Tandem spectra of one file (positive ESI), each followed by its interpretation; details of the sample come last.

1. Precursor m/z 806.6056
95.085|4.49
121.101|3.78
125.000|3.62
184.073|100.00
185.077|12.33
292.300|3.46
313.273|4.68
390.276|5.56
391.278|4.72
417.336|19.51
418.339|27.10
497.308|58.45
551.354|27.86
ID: Tentative composition C47H85NO7P+. A better scan would help confirm this. It comes off at 3565 s.

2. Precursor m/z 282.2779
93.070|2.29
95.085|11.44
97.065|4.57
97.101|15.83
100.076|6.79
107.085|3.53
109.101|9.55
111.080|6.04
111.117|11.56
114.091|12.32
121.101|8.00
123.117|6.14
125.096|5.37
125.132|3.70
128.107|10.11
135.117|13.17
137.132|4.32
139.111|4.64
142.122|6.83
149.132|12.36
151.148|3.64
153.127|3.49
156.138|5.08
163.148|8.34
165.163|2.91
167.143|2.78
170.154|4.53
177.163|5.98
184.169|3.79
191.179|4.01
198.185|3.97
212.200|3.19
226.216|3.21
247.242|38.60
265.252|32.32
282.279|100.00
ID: Tentatively the lipid FA 18:1 amide (C18H35NO, [M+H]+). It comes off at 3570 s.
Peak formulas, by exact mass: 93.070 C7H9+ (loss of C11H27NO); 95.085 C7H11+ (loss of C11H25NO); 97.065 C6H9O+ (loss of C12H27N); 97.101 C7H13+ (loss of C11H23NO); 100.076 C5H10NO+ (loss of C13H26); 107.085 C8H11+ (loss of C10H25NO); 109.101 C8H13+ (loss of C10H23NO); 111.080 C7H11O+ (loss of C11H25N); 111.117 C8H15+ (loss of C10H21NO); 114.091 C6H12NO+ (loss of C12H24); 121.101 C9H13+ (loss of C9H23NO); 123.117 C9H15+ (loss of C9H21NO); 125.096 C8H13O+ (loss of C10H23N); 125.132 C9H17+ (loss of C9H19NO); 128.107 C7H14NO+ (loss of C11H22); 135.117 C10H15+ (loss of C8H21NO); 137.132 C10H17+ (loss of C8H19NO); 139.111 C9H15O+ (loss of C9H21N); 142.122 C8H16NO+ (loss of C10H20); 149.132 C11H17+ (loss of C7H19NO); 151.148 C11H19+ (loss of C7H17NO); 153.127 C10H17O+ (loss of C8H19N); 156.138 C9H18NO+ (loss of C9H18); 165.163 C12H21+ (loss of C6H15NO); 167.143 C11H19O+ (loss of C7H17N); 170.154 C10H20NO+ (loss of C8H16); 184.169 C11H22NO+ (loss of C7H14); 198.185 C12H24NO+ (loss of C6H12); 212.200 C13H26NO+ (loss of C5H10); 226.216 C14H28NO+ (loss of C4H8); 247.242 C18H31+ (loss of H2O + NH3); 265.252 C18H33O+ (loss of NH3); 282.279 precursor

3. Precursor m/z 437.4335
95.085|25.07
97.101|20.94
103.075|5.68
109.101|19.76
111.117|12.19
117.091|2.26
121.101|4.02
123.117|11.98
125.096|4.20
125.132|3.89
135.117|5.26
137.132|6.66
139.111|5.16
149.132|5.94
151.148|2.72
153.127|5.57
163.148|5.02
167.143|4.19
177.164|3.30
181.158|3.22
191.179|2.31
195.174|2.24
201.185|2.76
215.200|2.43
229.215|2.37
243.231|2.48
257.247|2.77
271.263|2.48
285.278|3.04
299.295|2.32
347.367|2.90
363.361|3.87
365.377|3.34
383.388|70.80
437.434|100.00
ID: Tentative composition C29H57O2+. This ion alone may not settle the call. It comes off at 3572 s.
Peak formulas, by exact mass: 95.085 C7H11+; 97.101 C7H13+; 103.075 C5H11O2+; 109.101 C8H13+; 111.117 C8H15+; 121.101 C9H13+; 123.117 C9H15+; 125.096 C8H13O+; 125.132 C9H17+; 135.117 C10H15+; 137.132 C10H17+; 139.111 C9H15O+; 149.132 C11H17+; 153.127 C10H17O+; 163.148 C12H19+; 167.143 C11H19O+; 177.164 C13H21+; 181.158 C12H21O+; 285.278 C18H37O2+ (loss of C11H20); 347.367 C25H47+ (loss of C4H10O2); 363.361 C25H47O+ (loss of C4H10O); 365.377 C25H49O+ (loss of C4H8O); 383.388 C25H51O2+ (loss of C4H6); 437.434 precursor

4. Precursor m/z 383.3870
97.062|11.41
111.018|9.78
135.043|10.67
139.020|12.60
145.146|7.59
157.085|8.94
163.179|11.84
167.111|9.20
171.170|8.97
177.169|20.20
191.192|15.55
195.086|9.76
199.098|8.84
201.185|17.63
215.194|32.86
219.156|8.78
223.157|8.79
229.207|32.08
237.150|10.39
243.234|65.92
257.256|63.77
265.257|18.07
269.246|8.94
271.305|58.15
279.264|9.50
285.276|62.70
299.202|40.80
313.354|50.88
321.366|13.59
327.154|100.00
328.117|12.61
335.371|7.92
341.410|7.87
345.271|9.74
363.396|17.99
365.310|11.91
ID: Tentative composition C25H51O2+. Some main peaks are unassigned, so the spectrum may be mixed. It comes off at 3576 s.

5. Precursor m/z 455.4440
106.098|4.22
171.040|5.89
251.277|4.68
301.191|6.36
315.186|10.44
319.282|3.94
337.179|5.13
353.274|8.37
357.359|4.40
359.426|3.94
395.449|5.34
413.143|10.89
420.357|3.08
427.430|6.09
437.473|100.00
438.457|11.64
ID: Tentative composition C29H59O3+. A better scan would help confirm this. It comes off at 3576 s.

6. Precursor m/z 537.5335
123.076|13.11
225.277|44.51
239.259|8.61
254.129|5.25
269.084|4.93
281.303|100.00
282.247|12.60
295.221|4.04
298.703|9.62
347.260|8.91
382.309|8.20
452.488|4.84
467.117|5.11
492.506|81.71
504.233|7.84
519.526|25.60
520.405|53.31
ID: Composition C34H69N2O2+; not identified further. A better scan would help confirm this. It comes off at 3577 s.

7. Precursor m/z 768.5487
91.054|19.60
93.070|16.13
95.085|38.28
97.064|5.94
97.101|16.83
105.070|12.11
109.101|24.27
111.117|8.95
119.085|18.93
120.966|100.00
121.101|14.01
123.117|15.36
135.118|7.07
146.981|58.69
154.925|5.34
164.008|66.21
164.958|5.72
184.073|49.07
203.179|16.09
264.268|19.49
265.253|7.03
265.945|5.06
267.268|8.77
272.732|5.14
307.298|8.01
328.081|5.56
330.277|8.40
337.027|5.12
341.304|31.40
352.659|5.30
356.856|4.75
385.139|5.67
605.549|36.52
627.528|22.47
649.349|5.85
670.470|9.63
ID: Tentative composition C41H80NNaO8P+. Likely class: Glycerophospholipids. It comes off at 3582 s.
Peak formulas, by exact mass: 91.054 C7H7+; 93.070 C7H9+; 95.085 C7H11+; 97.064 C6H9O+; 97.101 C7H13+; 105.070 C8H9+; 109.101 C8H13+; 111.117 C8H15+; 119.085 C9H11+; 121.101 C9H13+; 123.117 C9H15+; 135.118 C10H15+; 146.981 C2H5NaO4P+; 164.008 C2H8NNaO4P+; 164.958 C3H2O6P+; 203.179 C15H23+; 264.268 C18H34N+; 265.253 C18H33O+; 267.268 C18H35O+; 330.277 C20H37NNaO+; 341.304 C21H41O3+

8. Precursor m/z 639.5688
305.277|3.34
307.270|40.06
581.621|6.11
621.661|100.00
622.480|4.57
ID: Tentative composition C43H75O3+. A better scan would help confirm this. Some main peaks are unassigned, so the spectrum may be mixed. It comes off at 3587 s.

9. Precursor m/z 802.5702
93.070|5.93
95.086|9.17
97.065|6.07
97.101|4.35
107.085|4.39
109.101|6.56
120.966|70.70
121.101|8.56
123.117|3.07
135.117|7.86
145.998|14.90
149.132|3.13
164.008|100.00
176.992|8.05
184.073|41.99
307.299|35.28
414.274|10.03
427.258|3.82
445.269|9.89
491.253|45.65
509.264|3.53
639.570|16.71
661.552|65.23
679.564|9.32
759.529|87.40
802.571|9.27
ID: Tentative composition C45H82NNaO7P+. Likely class: Glycerophospholipids. It comes off at 3588 s.
Peak formulas, by exact mass: 93.070 C7H9+; 95.086 C7H11+; 97.065 C6H9O+; 97.101 C7H13+; 107.085 C8H11+; 109.101 C8H13+; 121.101 C9H13+; 135.117 C10H15+; 145.998 C2H6NNaO3P+; 164.008 C2H8NNaO4P+; 176.992 C3H7NaO5P+; 307.299 C21H39O+; 414.274 C20H42NNaO4P+; 445.269 C21H43NaO6P+; 491.253 C25H41NaO6P+; 759.529 C43H77NaO7P+ (loss of C2H5N); 802.571 precursor

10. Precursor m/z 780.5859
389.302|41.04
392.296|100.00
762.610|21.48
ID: Composition C45H83NO7P+; not identified further. It comes off at 3593 s.

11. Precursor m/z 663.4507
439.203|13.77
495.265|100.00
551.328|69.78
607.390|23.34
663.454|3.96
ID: Likely Tris(2,4-di-tert-butylphenyl)phosphate, CC(C)(C)c1ccc(OP(=O)(Oc2ccc(C(C)(C)C)cc2C(C)(C)C)Oc2ccc(C(C)(C)C)cc2C(C)(C)C)c(C(C)(C)C)c1 (C42H63O4P, [M+H]+). Likely class: Organic phosphoric acids and derivatives. It comes off at 3593 s.
Peak formulas, by exact mass: 439.203 C26H32O4P+; 495.265 C30H40O4P+ (loss of C12H24); 551.328 C34H48O4P+ (loss of C8H16); 607.390 C38H56O4P+ (loss of C4H8); 663.454 precursor
Possible structures for C42H63O4P [M+H]+ (probability): 80% Tris(2,4-di-tert-butylphenyl)phosphate, CC(C)(C)c1ccc(OP(=O)(Oc2ccc(C(C)(C)C)cc2C(C)(C)C)Oc2ccc(C(C)(C)C)cc2C(C)(C)C)c(C(C)(C)C)c1; 4% tris(3,5-ditert-butylphenyl) phosphate, CC(C)(C)c1cc(OP(=O)(Oc2cc(C(C)(C)C)cc(C(C)(C)C)c2)Oc2cc(C(C)(C)C)cc(C(C)(C)C)c2)cc(C(C)(C)C)c1; 16% other

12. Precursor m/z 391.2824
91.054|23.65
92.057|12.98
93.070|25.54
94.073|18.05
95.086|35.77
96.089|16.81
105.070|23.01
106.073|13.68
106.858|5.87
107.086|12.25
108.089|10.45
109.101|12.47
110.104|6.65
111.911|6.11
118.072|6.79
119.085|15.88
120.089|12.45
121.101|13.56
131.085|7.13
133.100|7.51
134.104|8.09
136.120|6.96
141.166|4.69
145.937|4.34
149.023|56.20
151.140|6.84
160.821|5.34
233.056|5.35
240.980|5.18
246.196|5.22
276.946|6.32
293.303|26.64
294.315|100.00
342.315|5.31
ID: Tentative composition C24H39O4+. It comes off at 3594 s.
Peak formulas, by exact mass: 91.054 C7H7+; 93.070 C7H9+; 95.086 C7H11+; 105.070 C8H9+; 107.086 C8H11+; 109.101 C8H13+; 119.085 C9H11+; 121.101 C9H13+; 131.085 C10H11+; 133.100 C10H13+; 149.023 C8H5O3+

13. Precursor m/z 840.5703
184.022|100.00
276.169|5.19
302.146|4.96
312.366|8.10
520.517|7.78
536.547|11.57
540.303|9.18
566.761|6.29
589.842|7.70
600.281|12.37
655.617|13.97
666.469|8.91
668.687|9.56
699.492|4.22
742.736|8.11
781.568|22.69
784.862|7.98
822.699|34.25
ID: Tentative composition C46H83NO10P+. A better scan would help confirm this. It comes off at 3595 s.

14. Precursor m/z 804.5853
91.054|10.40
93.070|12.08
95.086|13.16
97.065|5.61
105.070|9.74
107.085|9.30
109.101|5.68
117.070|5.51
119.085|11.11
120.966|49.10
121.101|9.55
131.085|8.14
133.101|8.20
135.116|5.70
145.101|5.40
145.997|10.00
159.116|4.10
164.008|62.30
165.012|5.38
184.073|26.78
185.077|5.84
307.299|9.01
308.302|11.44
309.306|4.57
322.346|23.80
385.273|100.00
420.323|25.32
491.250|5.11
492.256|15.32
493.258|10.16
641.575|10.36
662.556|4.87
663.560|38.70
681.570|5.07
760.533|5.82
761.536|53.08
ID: Tentative composition C47H83NO7P+. Likely class: Glycerophospholipids. It comes off at 3596 s.
Peak formulas, by exact mass: 91.054 C7H7+; 93.070 C7H9+; 95.086 C7H11+; 97.065 C6H9O+; 105.070 C8H9+; 107.085 C8H11+; 109.101 C8H13+; 117.070 C9H9+; 119.085 C9H11+; 121.101 C9H13+; 131.085 C10H11+; 133.101 C10H13+; 135.116 C10H15+; 145.101 C11H13+; 159.116 C12H15+; 184.073 C5H15NO4P+; 307.299 C21H39O+; 322.346 C22H44N+; 385.273 C25H37O3+; 420.323 C22H47NO4P+; 493.258 C26H40NO6P+•; 761.536 C44H76NO7P+•

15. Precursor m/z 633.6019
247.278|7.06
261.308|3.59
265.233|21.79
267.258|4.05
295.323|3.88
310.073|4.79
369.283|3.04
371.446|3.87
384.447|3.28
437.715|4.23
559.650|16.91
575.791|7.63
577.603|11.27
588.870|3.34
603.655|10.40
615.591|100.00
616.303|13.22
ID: Losses from the precursor: H2O to 615.591. Tentative formulas, best first: C39H77N4O2+, score 0.10. It comes off at 3598 s.

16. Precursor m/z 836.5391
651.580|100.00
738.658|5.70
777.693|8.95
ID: Composition C46H79NO10P+; not identified further. A better scan would help confirm this. It comes off at 3601 s.

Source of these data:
Source: Mus musculus
Instrument: LTQ Orbitrap Velos
Material: brain cortex
Strain: C57BL/6J
Treatment: wild-type West Nile virus
Method: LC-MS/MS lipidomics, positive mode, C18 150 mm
Time: 1 days
Extract: MPLEx chloroform/methanol, lipid phase
Study: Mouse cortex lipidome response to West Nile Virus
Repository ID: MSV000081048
